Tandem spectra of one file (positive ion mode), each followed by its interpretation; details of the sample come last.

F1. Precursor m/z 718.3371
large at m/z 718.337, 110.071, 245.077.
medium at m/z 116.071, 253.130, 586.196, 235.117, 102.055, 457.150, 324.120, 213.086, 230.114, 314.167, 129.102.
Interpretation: By mass alone: 116.071 C5H10NO2+, 102.055 C4H8NO2+. Eluted at 192 s.

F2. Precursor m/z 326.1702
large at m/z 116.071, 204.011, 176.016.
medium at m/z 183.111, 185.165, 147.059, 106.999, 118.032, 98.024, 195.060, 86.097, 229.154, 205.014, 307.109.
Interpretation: By mass alone: 116.071 C5H10NO2+, 98.024 C4H4NO2+, 86.097 C5H12N+. Eluted at 200 s.

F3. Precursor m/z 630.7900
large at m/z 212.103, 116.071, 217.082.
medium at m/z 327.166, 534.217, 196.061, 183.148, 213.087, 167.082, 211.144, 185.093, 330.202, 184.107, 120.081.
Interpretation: By mass alone: 116.071 C5H10NO2+. Eluted at 212 s.

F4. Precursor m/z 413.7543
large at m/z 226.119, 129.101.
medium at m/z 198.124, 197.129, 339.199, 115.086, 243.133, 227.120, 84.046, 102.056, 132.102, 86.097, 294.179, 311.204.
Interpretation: By mass alone: 115.086 C5H11N2O+, 102.056 C4H8NO2+, 86.097 C5H12N+, 84.046 C4H6NO+. Eluted at 213 s.

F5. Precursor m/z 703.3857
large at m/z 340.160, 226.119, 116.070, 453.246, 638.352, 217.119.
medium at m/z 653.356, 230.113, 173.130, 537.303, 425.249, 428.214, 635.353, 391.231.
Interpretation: By mass alone: 116.070 C5H10NO2+. Eluted at 216 s.

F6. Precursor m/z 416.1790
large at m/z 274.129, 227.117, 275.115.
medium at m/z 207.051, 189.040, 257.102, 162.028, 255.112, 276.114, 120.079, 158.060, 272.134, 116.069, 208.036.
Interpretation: By mass alone: 116.069 C5H10NO2+. Eluted at 230 s.

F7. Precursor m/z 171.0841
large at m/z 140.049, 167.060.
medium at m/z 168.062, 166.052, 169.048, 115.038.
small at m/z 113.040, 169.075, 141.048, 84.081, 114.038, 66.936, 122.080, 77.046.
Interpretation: By mass alone: 122.080 C4H12NO3+. Eluted at 236 s.

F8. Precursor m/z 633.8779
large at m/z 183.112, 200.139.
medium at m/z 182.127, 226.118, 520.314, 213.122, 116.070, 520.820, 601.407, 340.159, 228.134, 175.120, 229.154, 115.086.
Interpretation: By mass alone: 116.070 C5H10NO2+, 115.086 C5H11N2O+. Eluted at 243 s.

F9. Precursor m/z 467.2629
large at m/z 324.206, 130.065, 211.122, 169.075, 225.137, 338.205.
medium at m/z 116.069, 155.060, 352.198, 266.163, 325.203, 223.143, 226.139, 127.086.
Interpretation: By mass alone: 116.069 C5H10NO2+. Eluted at 253 s.

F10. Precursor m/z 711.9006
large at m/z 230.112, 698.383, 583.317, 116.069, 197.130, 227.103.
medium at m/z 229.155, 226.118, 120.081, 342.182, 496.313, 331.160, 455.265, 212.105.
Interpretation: By mass alone: 116.069 C5H10NO2+. Eluted at 255 s.

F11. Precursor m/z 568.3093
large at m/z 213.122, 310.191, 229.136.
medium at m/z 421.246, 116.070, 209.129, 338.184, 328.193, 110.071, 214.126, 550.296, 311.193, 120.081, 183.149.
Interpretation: Losses from the precursor: H2O to 550.296. By mass alone: 116.070 C5H10NO2+. Eluted at 267 s.

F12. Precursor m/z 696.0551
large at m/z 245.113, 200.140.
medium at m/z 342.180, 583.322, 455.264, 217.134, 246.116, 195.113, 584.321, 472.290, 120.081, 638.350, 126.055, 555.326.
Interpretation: No annotation. Eluted at 268 s.

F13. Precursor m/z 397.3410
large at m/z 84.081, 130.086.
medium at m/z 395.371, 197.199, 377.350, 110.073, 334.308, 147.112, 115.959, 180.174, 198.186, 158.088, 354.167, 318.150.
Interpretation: C23H45N2O3+; most likely C23H44N2O3 as [M+H]+. No structure assigned. Much of the strong signal is not assigned to this ion. Eluted at 377 s.

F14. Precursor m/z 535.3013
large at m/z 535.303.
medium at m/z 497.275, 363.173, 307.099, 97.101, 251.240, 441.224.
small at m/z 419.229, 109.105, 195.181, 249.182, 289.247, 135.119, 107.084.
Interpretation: By mass alone: 135.119 C10H15+, 97.101 C7H13+. Eluted at 501 s.

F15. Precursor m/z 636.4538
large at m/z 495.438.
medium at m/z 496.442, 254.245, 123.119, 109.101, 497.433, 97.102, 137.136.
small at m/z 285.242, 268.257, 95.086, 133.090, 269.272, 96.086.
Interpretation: Likely the lipid PE 28:0 (C33H66NO8P, [M+H]+). Estimated probability 0.75. Eluted at 577 s.
Peak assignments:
  m/z 95.086 C7H11+
  m/z 97.102 C7H13+
  m/z 109.101 C8H13+
  m/z 285.242 C17H33O3+
  m/z 495.438 C31H59O4+

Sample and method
Source given for the study: environmental samples
Instrument: maXis
Preparation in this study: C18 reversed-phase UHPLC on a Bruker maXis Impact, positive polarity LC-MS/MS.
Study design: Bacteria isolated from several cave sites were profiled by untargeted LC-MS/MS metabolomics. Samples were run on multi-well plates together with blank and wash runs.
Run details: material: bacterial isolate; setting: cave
Project: Cave Bacteria Metabolic Profiling
Accession: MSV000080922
